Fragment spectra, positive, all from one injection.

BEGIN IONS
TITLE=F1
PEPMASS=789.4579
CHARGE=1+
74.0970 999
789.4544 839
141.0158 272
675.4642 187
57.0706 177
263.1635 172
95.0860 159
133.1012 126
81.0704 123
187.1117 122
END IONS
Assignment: Fragments with one fitting formula: 95.0860 C7H11+, 81.0704 C6H9+. No formula scored well. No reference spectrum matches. It comes off at 10.2 min.

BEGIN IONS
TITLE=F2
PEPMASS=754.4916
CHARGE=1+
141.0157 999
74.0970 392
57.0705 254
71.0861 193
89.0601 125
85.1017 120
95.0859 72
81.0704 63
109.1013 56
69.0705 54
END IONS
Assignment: Fragments with one fitting formula: 109.1013 C8H13+, 95.0859 C7H11+, 89.0601 C4H9O2+, 85.1017 C6H13+, 81.0704 C6H9+, 74.0970 C4H12N+, 71.0861 C5H11+. Candidate ion formulas, none certain: C35H73NNaO14+ 0.15. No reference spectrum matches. It comes off at 10.3 min.

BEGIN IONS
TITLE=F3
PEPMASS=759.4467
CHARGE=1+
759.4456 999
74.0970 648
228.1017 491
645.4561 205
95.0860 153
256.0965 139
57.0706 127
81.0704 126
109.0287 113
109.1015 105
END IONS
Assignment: Fragments with one fitting formula: 109.1015 C8H13+, 109.0287 C6H5O2+, 95.0860 C7H11+, 81.0704 C6H9+. No formula scored well. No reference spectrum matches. It comes off at 10.3 min.

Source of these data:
Source given for the study: environmental samples
Mass spectrometer: Q Exactive HF
Preparation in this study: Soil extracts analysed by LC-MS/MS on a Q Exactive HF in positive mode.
Setting: forest
Method: positive mode LC-MS/MS, Q Exactive HF
Material: forest soil
Project: Tuebingen Forest Soil Meta-Metabolome
